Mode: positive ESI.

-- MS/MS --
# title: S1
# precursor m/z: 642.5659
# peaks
97.105 0.01;
137.096 0.02 (C9H13O+);
147.121 0.01;
155.104 0.03;
184.070 0.02;
197.152 0.02 (C12H21O2+);
197.191 0.02;
235.247 0.02;
245.226 0.02 (C18H29+);
263.237 0.06 (C18H31O+);
268.267 0.02;
281.248 0.19 (C18H33O2+);
299.258 0.16 (C18H35O3+);
317.269 0.18 (C18H37O4+);
343.323 0.02;
361.229 0.14;
361.247 0.02;
362.233 0.16;
389.258 0.03;
415.250 0.01;
561.497 0.02;
579.493 0.04;
582.230 0.02;
582.349 0.02;
624.425 0.03;
642.564 1.00 (C38H76NO6+ precursor)
Tentative composition C38H76NO6+. (p = 0.62). tR 3.0 min.
Candidates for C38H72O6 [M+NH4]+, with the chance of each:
- 4,7-di(decanoyloxy)octyl decanoate, CCCCCCCCCC(=O)OCCCC(CCC(C)OC(=O)CCCCCCCCC)OC(=O)CCCCCCCCC 0.07
- octyl 9,10-di(hexanoyloxy)octadecanoate, CCCCCCCCOC(=O)CCCCCCCC(OC(=O)CCCCC)C(CCCCCCCC)OC(=O)CCCCC 0.04
- something else 0.89

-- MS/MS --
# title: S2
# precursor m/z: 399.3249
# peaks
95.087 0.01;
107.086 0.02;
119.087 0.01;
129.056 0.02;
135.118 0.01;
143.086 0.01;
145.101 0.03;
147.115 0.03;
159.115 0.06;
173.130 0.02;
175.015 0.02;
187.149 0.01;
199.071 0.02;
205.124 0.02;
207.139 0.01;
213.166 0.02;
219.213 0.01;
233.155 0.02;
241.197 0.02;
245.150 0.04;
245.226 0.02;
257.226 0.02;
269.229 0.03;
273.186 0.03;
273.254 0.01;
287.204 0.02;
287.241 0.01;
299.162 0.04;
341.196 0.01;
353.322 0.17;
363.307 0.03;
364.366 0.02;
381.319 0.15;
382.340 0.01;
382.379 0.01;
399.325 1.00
Tentative composition C27H43O2+. tR 3.2 min.

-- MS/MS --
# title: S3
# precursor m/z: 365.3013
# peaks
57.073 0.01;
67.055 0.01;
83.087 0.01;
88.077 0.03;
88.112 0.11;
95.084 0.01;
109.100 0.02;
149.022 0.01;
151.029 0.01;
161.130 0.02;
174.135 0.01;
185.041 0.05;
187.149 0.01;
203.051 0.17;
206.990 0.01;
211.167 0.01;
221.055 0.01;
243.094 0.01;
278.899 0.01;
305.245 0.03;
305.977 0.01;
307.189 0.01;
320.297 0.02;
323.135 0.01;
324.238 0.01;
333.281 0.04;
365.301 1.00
By mass alone: 109.100 C8H13+, 88.112 C5H14N+. No formula scored well. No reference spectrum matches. tR 3.5 min.

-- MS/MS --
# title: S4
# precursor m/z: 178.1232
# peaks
58.067 0.04;
65.039 0.05;
65.047 0.02;
91.053 0.44 (C7H7+ (C4H9NO lost));
119.048 0.45 (C8H7O+ (C3H9N lost));
122.104 0.02;
135.102 0.05;
150.029 0.04;
160.034 0.03;
178.122 1.00 (C11H16NO+ precursor)
Tentative composition C11H16NO+. (p = 0.90). tR 3.8 min.

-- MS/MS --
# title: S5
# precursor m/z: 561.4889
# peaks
81.073 0.01;
85.105 0.01;
145.103 0.01;
195.136 0.01;
223.177 0.01;
279.233 0.02;
293.249 0.01;
307.267 0.01;
321.280 0.01;
343.260 0.01;
347.292 0.01 (C23H39O2+);
377.342 0.01 (C25H45O2+ (C11H20O2 lost));
385.344 0.01 (C27H45O+ (C9H20O3 lost));
391.356 0.01 (C26H47O2+ (C10H18O2 lost));
403.347 0.01;
405.368 0.02;
417.335 0.01 (C27H45O3+ (C9H20O lost));
417.376 0.01;
419.385 0.02 (C28H51O2+ (C8H14O2 lost));
431.388 0.01 (C29H51O2+ (C7H14O2 lost));
433.401 0.01 (C29H53O2+ (C7H12O2 lost));
449.372 0.01;
463.381 0.01;
487.408 0.01;
515.480 0.02 (C35H63O2+ (CH2O2 lost));
525.462 0.03 (C36H61O2+ (2 H2O lost));
543.477 0.10 (C36H63O3+ (H2O lost));
559.708 0.01;
561.486 1.00 (C36H65O4+ precursor)
Tentative composition C36H65O4+. The call may need more than this one scan. (p = 0.63). tR 4.1 min.

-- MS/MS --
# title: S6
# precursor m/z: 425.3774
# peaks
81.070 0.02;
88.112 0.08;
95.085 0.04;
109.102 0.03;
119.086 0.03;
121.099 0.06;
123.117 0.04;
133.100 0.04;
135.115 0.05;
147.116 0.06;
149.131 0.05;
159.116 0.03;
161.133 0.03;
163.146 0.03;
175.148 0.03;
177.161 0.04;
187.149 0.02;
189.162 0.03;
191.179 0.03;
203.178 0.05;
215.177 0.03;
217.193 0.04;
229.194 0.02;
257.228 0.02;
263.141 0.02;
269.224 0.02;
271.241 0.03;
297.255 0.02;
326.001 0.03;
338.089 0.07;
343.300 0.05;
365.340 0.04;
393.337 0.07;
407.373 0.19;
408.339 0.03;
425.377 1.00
The ion is C30H49O+. tR 4.3 min.

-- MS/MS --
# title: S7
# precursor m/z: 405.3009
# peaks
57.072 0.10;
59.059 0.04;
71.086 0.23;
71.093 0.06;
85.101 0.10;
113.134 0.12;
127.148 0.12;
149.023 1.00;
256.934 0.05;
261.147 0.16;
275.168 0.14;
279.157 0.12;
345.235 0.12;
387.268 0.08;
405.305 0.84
Tentative formulas, best first: C25H41O4+ 0.72. If right, neutral C25H40O4, [M+H]+. If C25H41O4+: fragments: 279.157 C16H23O4+, 261.147 C16H21O3+, 149.023 C8H5O3+, 127.148 C9H19+, 85.101 C6H13+, 71.086 C5H11+. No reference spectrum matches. tR 4.4 min.

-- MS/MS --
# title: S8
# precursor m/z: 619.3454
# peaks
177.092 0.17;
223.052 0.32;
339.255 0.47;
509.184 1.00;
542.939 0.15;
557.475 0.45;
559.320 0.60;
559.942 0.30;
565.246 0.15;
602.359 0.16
Tentative composition C32H52NaO10+. tR 4.8 min.

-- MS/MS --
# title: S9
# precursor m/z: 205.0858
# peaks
65.038 0.06 (C5H5+ (C7H8O3 lost));
121.028 0.15 (C7H5O2+ (C5H8O lost));
145.051 0.05;
149.022 1.00 (C8H5O3+ (C4H8 lost));
169.970 0.04;
187.986 0.05
Likely Monobutyl phthalate, CCCCOC(=O)c1ccccc1C(=O)O or a close isomer (C12H14O4, [M+H-H2O]+). Class: Benzene and substituted derivatives. (p = 0.81). tR 5.7 min.
Candidates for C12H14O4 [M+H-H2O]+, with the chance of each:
- Monobutyl phthalate, CCCCOC(=O)c1ccccc1C(=O)O 0.38
- something else 0.62

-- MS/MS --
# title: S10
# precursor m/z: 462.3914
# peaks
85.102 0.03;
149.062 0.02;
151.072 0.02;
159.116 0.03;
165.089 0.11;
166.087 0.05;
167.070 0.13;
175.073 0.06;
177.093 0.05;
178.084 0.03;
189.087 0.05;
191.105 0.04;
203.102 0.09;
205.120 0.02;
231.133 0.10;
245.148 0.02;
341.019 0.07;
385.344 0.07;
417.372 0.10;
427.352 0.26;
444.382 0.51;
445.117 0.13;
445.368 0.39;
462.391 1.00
Mass differences fit H2O + NH3 to 427.352. By mass alone: 159.116 C12H15+. No formula scored well. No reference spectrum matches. tR 5.7 min.

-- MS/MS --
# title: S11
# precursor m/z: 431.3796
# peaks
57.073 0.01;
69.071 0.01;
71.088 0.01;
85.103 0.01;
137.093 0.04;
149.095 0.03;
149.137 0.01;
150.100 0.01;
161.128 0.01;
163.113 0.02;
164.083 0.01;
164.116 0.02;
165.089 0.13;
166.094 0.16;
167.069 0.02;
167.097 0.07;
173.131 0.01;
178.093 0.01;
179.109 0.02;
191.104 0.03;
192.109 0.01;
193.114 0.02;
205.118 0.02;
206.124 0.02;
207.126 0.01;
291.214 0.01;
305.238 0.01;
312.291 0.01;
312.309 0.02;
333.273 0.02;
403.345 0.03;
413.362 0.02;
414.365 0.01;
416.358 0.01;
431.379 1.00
By mass alone: 173.131 C13H17+, 69.071 C5H9+. No formula scored well. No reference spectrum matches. tR 5.7 min.

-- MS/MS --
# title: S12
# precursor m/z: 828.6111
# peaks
125.000 0.03 (C2H6O4P+);
184.073 0.42 (C5H15NO4P+);
506.364 0.02;
524.374 0.02;
810.602 0.15 (C46H85NO8P+ (H2O lost));
828.613 1.00 (C46H87NO9P+ precursor)
Tentative composition C46H87NO9P+. This ion alone may not settle the call. (p = 0.58). tR 6.9 min.

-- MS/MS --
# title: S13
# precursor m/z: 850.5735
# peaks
162.954 0.01 (C2H5KO4P+);
184.072 0.05;
629.549 0.01 (C41H73O4+);
667.504 0.01;
709.516 0.01;
768.588 0.02;
790.509 0.01 (C43H78KNO7P+ (C3H8O lost));
791.496 0.15 (C43H77KO8P+ (C3H9N lost));
850.571 1.00 (C46H86KNO8P+ precursor)
Probably PC 38:3, C46H86NO8P, as [M+K]+. This ion alone may not settle the call. (p = 0.77). tR 7.2 min.

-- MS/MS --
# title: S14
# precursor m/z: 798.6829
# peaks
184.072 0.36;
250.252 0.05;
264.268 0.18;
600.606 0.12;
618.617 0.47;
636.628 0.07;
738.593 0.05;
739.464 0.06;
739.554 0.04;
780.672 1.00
Mass differences fit H2O to 780.672, C6H12O6 to 618.617. No formula scored well. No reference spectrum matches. tR 8.2 min.

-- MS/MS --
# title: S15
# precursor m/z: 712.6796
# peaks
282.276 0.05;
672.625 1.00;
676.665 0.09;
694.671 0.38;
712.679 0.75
Tentative composition C44H90NO5+. tR 8.9 min.

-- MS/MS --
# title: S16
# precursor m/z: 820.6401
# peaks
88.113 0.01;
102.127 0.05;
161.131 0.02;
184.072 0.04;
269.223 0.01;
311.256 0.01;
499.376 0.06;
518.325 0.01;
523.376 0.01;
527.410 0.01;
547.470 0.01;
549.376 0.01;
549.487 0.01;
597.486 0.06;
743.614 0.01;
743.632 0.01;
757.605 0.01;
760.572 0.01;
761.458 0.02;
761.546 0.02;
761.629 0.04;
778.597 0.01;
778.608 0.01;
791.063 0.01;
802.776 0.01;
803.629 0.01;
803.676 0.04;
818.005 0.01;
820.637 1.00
By mass alone: 161.131 C12H17+, 102.127 C6H16N+. No formula scored well. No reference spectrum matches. tR 9.0 min.

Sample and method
Source: Homo sapiens
Preparation in this study: Serum lipid extraction.
Clinical group: benign multiple sclerosis
Method: LC-QTOF positive mode
Material: serum
Project: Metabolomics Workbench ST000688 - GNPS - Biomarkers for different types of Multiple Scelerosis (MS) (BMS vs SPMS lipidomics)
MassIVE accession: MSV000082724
